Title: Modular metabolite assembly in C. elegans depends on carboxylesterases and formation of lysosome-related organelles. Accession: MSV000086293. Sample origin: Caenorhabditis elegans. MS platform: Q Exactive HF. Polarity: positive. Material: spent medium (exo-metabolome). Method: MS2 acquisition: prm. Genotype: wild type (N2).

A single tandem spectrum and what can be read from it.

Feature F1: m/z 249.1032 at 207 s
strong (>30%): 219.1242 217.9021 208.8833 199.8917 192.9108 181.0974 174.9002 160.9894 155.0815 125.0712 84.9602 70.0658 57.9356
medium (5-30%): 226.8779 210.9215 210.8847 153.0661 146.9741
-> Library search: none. Formula: undetermined. By mass alone: 125.0712 C6H9N2O+, 70.0658 C4H8N+. Commonly read as 70.0658 (proline immonium), though other structures fit.
